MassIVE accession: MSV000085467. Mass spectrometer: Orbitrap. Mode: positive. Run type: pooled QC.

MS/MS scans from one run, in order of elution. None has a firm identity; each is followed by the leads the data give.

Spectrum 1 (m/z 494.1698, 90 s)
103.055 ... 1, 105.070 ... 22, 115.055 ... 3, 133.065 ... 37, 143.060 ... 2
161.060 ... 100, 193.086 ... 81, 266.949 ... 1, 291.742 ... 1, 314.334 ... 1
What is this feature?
Likely formula C20H28O11S ([M+NH4]+, ion C20H32NO11S+). This ion alone may not settle the call.

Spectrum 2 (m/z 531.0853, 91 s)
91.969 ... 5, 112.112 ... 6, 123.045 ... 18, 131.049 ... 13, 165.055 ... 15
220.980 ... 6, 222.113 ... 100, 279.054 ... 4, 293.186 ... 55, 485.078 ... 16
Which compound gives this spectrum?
Small ions: 123.045 C7H7O2+, 112.112 C7H14N+.

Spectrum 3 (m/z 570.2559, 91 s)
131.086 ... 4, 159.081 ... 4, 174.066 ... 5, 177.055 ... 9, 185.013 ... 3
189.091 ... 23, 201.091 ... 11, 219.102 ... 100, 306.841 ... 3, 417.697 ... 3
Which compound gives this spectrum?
Tentatively 5'-Methoxyisolariciresinol 3alpha-O-beta-glucopyranoside, COc1cc2c(cc1O)C(c1cc(OC)c(O)c(OC)c1)C(COC1OC(CO)C(O)C(O)C1O)C(CO)C2 or a related isomer (C27H36O12, [M+NH4]+). Class: Lignan glycosides.
Possible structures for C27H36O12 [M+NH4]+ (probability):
- 0.17 5'-Methoxyisolariciresinol 3alpha-O-beta-glucopyranoside, COc1cc2c(cc1O)C(c1cc(OC)c(O)c(OC)c1)C(COC1OC(CO)C(O)C(O)C1O)C(CO)C2
- 0.13 Lyoniside, COc1cc(C2c3c(cc(OC)c(O)c3OC)CC(CO)C2COC2OCC(O)C(O)C2O)cc(OC)c1O
- 0.70 something else

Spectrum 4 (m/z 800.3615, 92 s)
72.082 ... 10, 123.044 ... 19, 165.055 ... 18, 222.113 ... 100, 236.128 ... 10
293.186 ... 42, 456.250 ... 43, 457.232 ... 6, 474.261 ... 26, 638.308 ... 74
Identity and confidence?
Neutral losses: C6H10O5 to 638.308. Likely formula C40H53N3O14 ([M+H]+, ion C40H54N3O14+). Class: Phenols.

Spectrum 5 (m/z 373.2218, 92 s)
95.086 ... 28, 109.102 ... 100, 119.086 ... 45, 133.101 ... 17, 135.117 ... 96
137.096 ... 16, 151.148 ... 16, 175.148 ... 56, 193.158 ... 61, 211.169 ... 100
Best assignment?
Neutral losses: C6H10O5 to 211.169, C6H12O6 to 193.158. Likely formula C19H32O7 ([M+H]+, ion C19H33O7+). Class: Fatty Acyls.
Possible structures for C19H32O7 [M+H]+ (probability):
- 0.12 CC1=CC(=O)CC(C)(C)C1CCC(C)OC1OC(CO)C(O)C(O)C1O
- 0.88 something else

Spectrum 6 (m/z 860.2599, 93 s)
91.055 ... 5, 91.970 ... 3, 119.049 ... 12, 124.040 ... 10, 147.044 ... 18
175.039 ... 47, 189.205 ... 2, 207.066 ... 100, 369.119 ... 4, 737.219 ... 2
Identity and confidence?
Small ions: 124.040 C6H6NO2+, 91.055 C7H7+.

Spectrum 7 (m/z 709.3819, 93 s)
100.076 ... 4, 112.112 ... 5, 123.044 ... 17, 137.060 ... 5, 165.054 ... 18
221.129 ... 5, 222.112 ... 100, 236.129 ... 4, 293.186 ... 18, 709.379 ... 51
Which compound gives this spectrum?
Ion formula probably C38H53N4O9+.

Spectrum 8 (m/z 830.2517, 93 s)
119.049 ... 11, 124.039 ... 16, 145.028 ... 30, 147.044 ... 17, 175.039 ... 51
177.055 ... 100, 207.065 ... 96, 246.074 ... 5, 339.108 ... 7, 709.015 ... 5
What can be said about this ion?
Peaks explained: 207.065 C11H11O4+, 177.055 C10H9O3+. Ion formula probably C39H44NO19+.

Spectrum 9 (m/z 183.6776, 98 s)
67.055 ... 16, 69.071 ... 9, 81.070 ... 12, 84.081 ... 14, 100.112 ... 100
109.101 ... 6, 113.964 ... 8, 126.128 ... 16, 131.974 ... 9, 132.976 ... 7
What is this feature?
Unknown.

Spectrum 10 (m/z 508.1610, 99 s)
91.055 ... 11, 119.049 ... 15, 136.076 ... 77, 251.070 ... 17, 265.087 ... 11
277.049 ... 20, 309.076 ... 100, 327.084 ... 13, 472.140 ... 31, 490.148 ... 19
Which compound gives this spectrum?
Neutral losses: 2 H2O to 472.140. Assigned ions: 472.140 C27H22NO7+, 309.076 C18H13O5+, 277.049 C17H9O4+, 136.076 C8H10NO+. Likely formula C27H25NO9 ([M+H]+, ion C27H26NO9+).

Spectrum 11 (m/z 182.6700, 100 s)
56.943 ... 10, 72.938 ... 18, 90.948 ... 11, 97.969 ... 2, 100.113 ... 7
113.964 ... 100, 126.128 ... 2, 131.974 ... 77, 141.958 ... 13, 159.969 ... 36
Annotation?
Likely inorganic or metal-containing ion.

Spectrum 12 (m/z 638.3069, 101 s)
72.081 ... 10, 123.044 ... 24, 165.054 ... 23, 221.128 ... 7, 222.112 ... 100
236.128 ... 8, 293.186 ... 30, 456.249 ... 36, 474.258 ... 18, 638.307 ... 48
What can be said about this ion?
[M+H]+ of C34H43N3O9; best candidate, uncertain: O=C(CCc1ccc(O)c(O)c1)NCCCCN(CCCNC(=O)CCc1ccc(O)c(O)c1)C(=O)CCc1ccc(O)c(O)c1. Class: Phenols.
Possible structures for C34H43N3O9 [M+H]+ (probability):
- 0.56 O=C(CCc1ccc(O)c(O)c1)NCCCCN(CCCNC(=O)CCc1ccc(O)c(O)c1)C(=O)CCc1ccc(O)c(O)c1
- 0.03 O=C(CCc1ccc(O)c(O)c1)NCCCNCCCCN(C(=O)CCc1ccc(O)c(O)c1)C(=O)CCc1ccc(O)c(O)c1 (in silico)
- 0.41 something else

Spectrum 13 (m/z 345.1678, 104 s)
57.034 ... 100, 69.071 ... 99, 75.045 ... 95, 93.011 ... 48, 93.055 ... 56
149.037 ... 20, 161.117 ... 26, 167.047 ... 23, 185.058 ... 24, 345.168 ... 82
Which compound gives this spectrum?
Small ions: 93.055 C3H9O3+, 75.045 C3H7O2+, 69.071 C5H9+.

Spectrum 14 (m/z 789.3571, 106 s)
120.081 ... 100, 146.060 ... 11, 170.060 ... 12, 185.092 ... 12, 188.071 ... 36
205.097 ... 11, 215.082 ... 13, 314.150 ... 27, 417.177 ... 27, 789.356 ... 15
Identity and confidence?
Small ions: 120.081 C8H10N+. Possible markers: 120.081 (phenylalanine immonium).

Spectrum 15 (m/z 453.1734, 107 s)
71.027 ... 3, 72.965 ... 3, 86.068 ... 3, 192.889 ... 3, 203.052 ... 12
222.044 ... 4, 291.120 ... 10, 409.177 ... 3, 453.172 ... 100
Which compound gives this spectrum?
Neutral losses: C6H10O5 to 291.120. The ion is C20H30NaO10+. This scan alone may not settle the call.
Possible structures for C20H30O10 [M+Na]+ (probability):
- 0.10 CC=C1C(OC2OC(CO)C(O)C(O)C2O)OC=C(C(C)=O)C1CC(=O)OCCC
- 0.05 CC(C=CC(=O)O)=CC=CCC(OC1OC(CO)C(O)C(O)C1O)C(C)CC(=O)O
- 0.05 CC=C1C(OC2OC(CO)C(O)C(O)C2O)CC=C(C(=O)OC)C1(C)CC(=O)OC
- 0.80 something else

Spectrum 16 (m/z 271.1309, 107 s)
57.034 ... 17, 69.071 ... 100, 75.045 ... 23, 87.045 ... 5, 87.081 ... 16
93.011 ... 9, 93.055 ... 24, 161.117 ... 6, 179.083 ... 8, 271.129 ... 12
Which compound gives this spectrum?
Small ions: 93.055 C3H9O3+, 87.081 C5H11O+, 75.045 C3H7O2+, 69.071 C5H9+. Candidate ion formulas, none certain: C10H24O6P+ 0.62. Top candidate: [M+H]+ of C10H23O6P.

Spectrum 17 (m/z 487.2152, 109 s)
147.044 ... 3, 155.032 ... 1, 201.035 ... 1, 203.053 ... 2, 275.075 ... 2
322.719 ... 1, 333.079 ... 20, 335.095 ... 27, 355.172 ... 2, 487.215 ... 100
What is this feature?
Tentatively C=CC(C)(CCC=C(C)CO)OC1OC(COC2OCC(O)C(O)C2O)C(O)C(O)C1O or a related isomer (C21H36O11, [M+Na]+). Class: Fatty Acyls.
Possible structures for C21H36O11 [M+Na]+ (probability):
- 0.17 C=CC(C)(CCC=C(C)CO)OC1OC(COC2OCC(O)C(O)C2O)C(O)C(O)C1O
- 0.83 something else

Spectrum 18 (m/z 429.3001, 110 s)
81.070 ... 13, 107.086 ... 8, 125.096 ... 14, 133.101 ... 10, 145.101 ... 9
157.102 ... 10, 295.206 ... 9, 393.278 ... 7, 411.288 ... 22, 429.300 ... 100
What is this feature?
Neutral losses: 2 H2O to 393.278. Assigned ions: 133.101 C10H13+, 125.096 C8H13O+, 81.070 C6H9+. The ion is C27H41O4+.

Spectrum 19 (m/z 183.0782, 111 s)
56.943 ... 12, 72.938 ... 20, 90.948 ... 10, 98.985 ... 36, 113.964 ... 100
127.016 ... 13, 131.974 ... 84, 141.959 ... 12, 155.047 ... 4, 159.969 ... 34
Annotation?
Neutral losses: C4H8 to 127.016. Ion formula probably C6H16O4P+. Much of the strong signal is not assigned to this ion.

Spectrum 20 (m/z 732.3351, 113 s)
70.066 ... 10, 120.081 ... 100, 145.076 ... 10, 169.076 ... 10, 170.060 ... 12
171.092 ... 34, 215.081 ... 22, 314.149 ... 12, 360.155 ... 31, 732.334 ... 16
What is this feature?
Small ions: 171.092 C11H11N2+, 145.076 C9H9N2+, 120.081 C8H10N+, 70.066 C4H8N+. Possible markers: 120.081 (phenylalanine immonium).

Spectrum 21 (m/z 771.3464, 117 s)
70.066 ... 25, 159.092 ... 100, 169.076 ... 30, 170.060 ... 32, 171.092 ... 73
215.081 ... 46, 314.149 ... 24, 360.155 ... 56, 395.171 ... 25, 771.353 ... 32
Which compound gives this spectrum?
Small ions: 171.092 C11H11N2+, 159.092 C10H11N2+, 70.066 C4H8N+. Possible markers: 159.092 (tryptophan immonium), 70.066 (proline immonium).

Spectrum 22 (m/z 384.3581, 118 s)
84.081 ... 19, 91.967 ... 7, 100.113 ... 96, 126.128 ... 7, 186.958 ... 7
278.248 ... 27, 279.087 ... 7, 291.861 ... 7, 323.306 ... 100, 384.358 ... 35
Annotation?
Ion formula probably C22H46N3O2+.

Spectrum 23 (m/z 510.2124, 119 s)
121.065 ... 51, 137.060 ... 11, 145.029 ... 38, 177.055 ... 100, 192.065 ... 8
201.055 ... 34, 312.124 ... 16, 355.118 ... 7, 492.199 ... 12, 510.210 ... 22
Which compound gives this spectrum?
Likely Erythro-canabisine H, COc1cc(C(O)C(CO)Oc2ccc(C=CC(=O)NCCc3ccc(O)cc3)cc2OC)ccc1O (C28H31NO8, [M+H]+). Class: Lignan glycosides.
Possible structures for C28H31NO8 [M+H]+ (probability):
- 0.75 Erythro-canabisine H, COc1cc(C(O)C(CO)Oc2ccc(C=CC(=O)NCCc3ccc(O)cc3)cc2OC)ccc1O
- 0.25 something else

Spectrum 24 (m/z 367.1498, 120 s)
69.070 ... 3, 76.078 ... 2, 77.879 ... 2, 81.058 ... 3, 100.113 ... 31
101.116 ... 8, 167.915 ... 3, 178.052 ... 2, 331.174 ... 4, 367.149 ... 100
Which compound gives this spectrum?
Neutral losses: HCl to 331.174. Small ions: 100.113 C6H14N+, 69.070 C5H9+. Candidate ion formulas, none certain: C17H23N2O7+ 0.18.

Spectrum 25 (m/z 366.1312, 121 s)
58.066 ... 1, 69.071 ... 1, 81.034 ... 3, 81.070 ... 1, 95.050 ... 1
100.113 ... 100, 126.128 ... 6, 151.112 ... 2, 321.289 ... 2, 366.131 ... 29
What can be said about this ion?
[M+Na]+ of C19H21NO5; best candidate, uncertain: n-feruloyl-3-methoxytyramine, COc1cc(C=CC(=O)NCCc2ccc(O)c(OC)c2)ccc1O. Class: Cinnamic acids and derivatives. This ion alone may not settle the call.

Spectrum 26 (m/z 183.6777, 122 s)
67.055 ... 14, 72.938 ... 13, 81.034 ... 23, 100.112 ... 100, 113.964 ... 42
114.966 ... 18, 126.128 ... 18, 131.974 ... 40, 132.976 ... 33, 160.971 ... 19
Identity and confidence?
No confident match or formula.

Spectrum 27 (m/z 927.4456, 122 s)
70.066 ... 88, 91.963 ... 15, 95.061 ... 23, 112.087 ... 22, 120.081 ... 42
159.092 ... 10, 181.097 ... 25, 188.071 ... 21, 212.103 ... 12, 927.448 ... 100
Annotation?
Assigned ions: 181.097 C9H13N2O2+, 120.081 C8H10N+, 70.066 C4H8N+. Ion formula probably C45H59N12O10+.

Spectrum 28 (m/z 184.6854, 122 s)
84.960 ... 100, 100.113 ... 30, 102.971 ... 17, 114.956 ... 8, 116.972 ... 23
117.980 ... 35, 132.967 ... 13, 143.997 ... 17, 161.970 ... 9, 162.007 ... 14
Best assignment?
No confident match or formula.

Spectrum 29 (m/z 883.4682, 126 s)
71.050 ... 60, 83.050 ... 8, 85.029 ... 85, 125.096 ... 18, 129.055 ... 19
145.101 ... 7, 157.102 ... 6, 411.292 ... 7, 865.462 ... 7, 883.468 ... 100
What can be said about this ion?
Small ions: 157.102 C12H13+, 145.101 C11H13+, 129.055 C6H9O3+, 85.029 C4H5O2+, 83.050 C5H7O+, 71.050 C4H7O+. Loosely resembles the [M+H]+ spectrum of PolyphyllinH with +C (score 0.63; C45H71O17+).

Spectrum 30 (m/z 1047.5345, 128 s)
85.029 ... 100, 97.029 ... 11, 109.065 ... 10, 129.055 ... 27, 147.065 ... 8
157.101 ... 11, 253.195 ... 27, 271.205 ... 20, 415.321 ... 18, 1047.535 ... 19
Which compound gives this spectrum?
Fragment formulas: 271.205 C19H27O+, 253.195 C19H25+, 129.055 C6H9O3+, 85.029 C4H5O2+. Likely formula C51H84O23 ([M+H-H2O]+, ion C51H83O22+). Class: Steroids and steroid derivatives.
Possible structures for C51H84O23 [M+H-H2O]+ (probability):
- 0.07 CC(CCC1(O)OC2CC3C4CC=C5CC(OC6OC(COC7OC(CO)C(O)C(O)C7O)C(O)C(O)C6OC6OC(C)C(O)C(O)C6O)CCC5(C)C4CCC3(C)C2C1C)COC1OC(CO)C(O)C(O)C1O
- 0.04 Protodeltonin, CC(CCC1(O)OC2CC3C4CC=C5CC(OC6OC(CO)C(OC7OC(CO)C(O)C(O)C7O)C(O)C6OC6OC(C)C(O)C(O)C6O)CCC5(C)C4CCC3(C)C2C1C)COC1OC(CO)C(O)C(O)C1O
- 0.89 something else

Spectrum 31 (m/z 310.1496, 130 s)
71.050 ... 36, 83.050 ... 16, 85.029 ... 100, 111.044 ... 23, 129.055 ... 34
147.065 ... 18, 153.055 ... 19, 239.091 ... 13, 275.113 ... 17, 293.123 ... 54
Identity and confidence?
Neutral losses: NH3 to 293.123, H2O + NH3 to 275.113. Ion formula probably C12H24NO8+. This ion alone may not settle the call.

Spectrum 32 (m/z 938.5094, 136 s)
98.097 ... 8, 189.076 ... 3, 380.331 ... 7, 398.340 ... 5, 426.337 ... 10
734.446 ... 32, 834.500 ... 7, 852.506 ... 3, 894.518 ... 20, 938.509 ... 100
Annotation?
Neutral losses: CO2 to 894.518. Small ions: 98.097 C6H12N+.

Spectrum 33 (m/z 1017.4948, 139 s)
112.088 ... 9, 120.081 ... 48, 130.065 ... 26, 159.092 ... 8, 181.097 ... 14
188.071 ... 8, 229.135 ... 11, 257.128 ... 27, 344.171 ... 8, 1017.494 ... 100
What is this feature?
Ion formula probably C52H65N12O10+.

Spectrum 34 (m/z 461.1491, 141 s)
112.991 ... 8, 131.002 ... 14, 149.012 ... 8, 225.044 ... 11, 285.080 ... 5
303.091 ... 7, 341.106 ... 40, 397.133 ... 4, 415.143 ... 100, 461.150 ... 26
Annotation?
Neutral losses: CH2O2 to 415.143. Candidate ion formulas, none certain: C21H25N4O6S+ 0.41.
